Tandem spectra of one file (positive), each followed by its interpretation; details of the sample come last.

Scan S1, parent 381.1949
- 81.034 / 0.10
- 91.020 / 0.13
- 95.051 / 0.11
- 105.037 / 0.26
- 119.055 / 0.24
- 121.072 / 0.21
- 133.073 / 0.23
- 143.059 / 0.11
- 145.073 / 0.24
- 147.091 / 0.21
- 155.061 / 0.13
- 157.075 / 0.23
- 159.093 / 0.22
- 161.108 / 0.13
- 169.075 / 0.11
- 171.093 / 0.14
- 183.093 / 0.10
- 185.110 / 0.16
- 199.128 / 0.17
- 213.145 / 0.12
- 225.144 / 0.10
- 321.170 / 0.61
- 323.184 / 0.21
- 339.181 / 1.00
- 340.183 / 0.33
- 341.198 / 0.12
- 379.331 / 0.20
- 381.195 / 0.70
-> Tentative composition C19H22FN8+. A better scan would help confirm this. Some main peaks are unassigned, so the spectrum may be mixed. Elutes at 330 s.

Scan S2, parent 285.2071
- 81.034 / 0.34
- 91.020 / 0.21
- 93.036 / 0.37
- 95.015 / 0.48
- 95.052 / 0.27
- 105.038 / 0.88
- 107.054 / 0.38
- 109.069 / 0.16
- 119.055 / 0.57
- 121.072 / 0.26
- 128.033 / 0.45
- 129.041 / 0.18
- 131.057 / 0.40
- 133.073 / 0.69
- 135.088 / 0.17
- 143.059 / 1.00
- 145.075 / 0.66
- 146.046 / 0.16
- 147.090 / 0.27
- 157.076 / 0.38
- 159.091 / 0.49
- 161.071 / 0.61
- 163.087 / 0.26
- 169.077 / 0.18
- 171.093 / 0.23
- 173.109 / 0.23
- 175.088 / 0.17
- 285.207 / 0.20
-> Unassigned. Elutes at 331 s.

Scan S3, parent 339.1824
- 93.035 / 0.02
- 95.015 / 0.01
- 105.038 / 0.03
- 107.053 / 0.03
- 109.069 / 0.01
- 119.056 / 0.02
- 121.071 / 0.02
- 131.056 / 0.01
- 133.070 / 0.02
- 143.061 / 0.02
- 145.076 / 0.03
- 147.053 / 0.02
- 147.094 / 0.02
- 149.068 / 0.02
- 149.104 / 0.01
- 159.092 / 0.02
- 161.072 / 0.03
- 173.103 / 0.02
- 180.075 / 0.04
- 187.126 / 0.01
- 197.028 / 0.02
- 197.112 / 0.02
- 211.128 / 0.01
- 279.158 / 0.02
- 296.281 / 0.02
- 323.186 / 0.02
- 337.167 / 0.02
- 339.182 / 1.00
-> Tentative composition C18H27O6+. Possibly formed in the source. Elutes at 331 s.

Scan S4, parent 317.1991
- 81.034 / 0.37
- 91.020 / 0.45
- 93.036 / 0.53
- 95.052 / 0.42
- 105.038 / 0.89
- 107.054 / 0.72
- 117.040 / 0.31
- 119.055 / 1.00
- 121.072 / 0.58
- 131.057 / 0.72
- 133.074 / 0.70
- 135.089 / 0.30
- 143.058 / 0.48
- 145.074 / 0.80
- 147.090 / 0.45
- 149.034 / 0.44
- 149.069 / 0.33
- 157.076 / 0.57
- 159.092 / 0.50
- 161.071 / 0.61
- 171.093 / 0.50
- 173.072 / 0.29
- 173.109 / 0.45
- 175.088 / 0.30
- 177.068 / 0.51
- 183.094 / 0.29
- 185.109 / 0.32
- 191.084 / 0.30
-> Small ions: 81.034 C5H5O+. Elutes at 333 s.

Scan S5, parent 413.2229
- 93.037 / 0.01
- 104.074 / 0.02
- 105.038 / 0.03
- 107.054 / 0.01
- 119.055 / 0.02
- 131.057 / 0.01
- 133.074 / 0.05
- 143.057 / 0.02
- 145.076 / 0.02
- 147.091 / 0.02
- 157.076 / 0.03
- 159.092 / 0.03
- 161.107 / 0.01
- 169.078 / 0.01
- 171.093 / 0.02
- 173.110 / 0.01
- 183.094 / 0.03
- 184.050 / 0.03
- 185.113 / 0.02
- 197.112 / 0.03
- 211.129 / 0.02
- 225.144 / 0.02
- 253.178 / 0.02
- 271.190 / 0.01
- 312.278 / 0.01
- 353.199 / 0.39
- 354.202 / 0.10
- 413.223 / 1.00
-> Unknown. Elutes at 333 s.

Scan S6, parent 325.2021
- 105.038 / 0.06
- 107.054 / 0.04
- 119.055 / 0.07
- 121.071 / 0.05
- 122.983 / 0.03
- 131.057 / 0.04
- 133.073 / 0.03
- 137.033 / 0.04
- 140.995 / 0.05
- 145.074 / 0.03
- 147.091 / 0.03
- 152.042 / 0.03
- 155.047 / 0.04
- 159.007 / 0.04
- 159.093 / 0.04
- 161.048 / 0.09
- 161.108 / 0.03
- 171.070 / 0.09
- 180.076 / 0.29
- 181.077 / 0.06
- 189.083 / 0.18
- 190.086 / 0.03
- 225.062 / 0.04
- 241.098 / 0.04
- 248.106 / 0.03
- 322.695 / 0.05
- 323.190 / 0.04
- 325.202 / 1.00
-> Small ions: 161.108 C10H13N2+. Elutes at 335 s.

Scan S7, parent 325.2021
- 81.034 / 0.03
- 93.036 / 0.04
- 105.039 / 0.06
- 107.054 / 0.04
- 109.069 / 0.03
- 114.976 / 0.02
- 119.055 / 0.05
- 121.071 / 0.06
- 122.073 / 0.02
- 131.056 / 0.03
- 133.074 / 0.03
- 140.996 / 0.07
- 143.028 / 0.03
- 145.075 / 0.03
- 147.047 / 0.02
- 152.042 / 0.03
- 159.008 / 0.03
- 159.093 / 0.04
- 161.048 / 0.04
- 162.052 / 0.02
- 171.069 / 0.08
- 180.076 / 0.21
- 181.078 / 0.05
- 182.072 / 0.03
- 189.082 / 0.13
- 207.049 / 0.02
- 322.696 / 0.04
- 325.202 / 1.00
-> No confident match or formula. Elutes at 336 s.

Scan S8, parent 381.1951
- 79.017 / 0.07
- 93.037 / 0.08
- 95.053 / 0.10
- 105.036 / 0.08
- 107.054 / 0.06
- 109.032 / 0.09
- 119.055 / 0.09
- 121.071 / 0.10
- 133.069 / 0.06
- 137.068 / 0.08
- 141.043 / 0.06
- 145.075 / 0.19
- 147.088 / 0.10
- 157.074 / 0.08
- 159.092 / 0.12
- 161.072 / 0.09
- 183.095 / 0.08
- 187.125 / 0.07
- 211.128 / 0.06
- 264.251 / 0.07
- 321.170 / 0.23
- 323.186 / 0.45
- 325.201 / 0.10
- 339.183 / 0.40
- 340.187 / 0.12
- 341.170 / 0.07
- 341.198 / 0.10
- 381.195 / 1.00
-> Losses from the precursor: C2H2O to 339.183. Elutes at 344 s.

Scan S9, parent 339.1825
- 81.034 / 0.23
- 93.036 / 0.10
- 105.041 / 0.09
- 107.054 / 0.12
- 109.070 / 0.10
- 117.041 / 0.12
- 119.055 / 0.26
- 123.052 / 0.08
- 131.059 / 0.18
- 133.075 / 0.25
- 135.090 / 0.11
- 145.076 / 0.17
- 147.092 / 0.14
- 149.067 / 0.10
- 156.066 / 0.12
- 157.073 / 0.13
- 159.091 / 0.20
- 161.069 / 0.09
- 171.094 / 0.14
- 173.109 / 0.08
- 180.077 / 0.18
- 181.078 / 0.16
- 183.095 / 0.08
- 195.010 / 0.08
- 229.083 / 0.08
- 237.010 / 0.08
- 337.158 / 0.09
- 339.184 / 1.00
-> Unknown. Elutes at 345 s.

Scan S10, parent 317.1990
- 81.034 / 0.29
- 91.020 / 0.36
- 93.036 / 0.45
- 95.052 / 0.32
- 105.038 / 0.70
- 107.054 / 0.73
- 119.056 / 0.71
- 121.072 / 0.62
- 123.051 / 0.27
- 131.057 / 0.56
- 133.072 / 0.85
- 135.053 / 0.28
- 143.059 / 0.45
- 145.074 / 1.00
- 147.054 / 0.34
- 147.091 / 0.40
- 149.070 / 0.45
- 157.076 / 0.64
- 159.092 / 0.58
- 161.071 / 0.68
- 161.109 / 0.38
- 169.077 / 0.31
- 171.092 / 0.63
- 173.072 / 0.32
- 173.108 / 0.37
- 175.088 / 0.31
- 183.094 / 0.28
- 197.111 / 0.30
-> Small ions: 81.034 C5H5O+. Elutes at 345 s.

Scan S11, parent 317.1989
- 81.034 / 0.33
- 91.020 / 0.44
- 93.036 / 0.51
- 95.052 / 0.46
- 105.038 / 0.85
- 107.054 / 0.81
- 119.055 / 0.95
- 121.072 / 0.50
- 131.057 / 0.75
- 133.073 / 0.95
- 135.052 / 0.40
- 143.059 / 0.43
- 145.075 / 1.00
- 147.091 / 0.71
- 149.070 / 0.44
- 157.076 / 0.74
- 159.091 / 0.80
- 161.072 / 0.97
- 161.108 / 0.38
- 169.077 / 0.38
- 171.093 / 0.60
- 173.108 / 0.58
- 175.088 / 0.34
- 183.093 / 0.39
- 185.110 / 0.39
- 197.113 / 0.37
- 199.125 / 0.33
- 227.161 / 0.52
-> Small ions: 161.108 C10H13N2+, 81.034 C5H5O+. Elutes at 346 s.

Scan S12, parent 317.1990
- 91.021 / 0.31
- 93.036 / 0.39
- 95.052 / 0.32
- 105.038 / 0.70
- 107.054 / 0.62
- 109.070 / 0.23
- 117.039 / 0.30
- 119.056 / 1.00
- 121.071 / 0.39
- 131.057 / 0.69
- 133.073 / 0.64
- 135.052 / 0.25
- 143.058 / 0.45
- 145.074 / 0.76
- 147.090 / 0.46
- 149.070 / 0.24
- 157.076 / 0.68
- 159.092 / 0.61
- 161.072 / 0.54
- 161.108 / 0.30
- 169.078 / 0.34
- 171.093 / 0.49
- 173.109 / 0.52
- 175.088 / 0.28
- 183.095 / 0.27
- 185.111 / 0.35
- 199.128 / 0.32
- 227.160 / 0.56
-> Small ions: 161.108 C10H13N2+. Elutes at 347 s.

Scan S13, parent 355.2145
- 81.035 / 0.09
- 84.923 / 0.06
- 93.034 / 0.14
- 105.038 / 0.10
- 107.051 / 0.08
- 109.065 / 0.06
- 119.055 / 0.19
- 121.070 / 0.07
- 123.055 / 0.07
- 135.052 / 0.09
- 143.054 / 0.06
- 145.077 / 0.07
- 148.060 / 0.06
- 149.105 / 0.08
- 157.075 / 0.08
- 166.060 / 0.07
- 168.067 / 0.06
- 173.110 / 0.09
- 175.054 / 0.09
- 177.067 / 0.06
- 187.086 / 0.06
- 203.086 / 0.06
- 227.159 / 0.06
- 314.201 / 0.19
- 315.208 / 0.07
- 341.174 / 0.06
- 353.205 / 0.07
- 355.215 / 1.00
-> Small ions: 109.065 C7H9O+, 93.034 C6H5O+. Elutes at 348 s.

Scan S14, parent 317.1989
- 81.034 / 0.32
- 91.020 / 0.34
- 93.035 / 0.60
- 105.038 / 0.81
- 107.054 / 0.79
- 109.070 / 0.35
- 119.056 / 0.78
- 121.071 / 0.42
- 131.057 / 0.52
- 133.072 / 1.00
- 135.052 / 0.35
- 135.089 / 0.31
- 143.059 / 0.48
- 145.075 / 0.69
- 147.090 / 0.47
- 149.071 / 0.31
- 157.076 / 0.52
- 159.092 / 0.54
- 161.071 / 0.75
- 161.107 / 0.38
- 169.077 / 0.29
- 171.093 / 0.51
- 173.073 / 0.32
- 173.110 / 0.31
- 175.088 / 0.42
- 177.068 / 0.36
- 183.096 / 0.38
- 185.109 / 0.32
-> Small ions: 161.107 C10H13N2+, 81.034 C5H5O+. Elutes at 349 s.

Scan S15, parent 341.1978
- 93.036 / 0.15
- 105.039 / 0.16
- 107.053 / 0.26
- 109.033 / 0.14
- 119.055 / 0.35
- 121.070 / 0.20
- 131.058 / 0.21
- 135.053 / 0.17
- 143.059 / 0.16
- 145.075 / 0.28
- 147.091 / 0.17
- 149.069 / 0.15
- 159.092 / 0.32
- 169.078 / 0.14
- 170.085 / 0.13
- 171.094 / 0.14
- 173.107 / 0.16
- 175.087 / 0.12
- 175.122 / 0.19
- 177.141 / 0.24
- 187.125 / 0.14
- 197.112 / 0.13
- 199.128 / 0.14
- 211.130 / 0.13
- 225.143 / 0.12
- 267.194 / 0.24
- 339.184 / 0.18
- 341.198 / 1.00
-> Unknown. Elutes at 350 s.

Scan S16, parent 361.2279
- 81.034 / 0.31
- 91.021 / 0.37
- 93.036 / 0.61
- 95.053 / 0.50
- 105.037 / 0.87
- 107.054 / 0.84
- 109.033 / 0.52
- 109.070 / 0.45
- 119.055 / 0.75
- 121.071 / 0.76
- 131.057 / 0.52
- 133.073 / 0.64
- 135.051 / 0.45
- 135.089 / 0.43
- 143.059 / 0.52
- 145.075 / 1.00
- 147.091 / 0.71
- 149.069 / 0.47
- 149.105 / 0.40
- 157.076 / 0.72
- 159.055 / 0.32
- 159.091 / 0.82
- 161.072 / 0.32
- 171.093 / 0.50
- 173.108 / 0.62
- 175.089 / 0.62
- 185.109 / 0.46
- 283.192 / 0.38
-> Unknown. Elutes at 350 s.

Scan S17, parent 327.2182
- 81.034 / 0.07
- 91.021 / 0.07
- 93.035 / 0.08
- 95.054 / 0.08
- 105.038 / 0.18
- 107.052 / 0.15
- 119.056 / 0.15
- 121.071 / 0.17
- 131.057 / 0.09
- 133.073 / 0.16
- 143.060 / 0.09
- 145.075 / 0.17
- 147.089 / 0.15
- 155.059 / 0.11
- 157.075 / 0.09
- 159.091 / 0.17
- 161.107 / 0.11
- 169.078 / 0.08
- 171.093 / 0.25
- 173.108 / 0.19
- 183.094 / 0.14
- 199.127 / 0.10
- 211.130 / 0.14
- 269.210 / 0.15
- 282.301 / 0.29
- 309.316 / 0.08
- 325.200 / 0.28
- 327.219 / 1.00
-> Small ions: 161.107 C10H13N2+, 81.034 C5H5O+. Elutes at 352 s.

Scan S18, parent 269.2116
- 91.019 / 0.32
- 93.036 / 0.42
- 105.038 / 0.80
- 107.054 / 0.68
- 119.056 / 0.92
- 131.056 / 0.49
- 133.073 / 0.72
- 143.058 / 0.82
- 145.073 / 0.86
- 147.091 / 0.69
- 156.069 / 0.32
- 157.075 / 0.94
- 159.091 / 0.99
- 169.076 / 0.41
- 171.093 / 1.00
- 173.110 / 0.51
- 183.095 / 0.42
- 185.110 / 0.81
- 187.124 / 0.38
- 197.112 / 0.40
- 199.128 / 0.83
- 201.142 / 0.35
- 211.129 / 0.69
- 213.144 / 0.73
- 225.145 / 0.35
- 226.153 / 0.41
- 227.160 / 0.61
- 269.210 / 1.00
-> Not annotated. Elutes at 353 s.

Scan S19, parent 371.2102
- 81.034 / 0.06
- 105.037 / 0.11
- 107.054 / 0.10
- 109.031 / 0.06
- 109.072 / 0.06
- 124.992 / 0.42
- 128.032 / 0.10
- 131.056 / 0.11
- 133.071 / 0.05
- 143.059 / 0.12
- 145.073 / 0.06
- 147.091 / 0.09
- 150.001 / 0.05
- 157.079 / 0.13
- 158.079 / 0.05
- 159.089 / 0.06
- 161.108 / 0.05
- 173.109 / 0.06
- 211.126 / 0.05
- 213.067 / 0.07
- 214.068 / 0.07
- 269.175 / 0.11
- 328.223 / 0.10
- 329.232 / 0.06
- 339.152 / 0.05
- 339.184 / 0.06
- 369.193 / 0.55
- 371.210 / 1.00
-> Losses from the precursor: CH4O to 339.184. Small ions: 161.108 C10H13N2+. Elutes at 353 s.

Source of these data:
Species: Sarcophyton glaucum
Mass spectrometer: maXis
Material: soft coral crude extract
Strain: S. glaucum clade D
Method: C18 reverse phase, ESI positive, maXis
Setting: Neco Channel
Extract: dichloromethane-methanol (1:1)
Latitude and longitude as deposited: 7.21 N, 134.38 E
Project: Sarcophyton coral samples from Palau
Keywords: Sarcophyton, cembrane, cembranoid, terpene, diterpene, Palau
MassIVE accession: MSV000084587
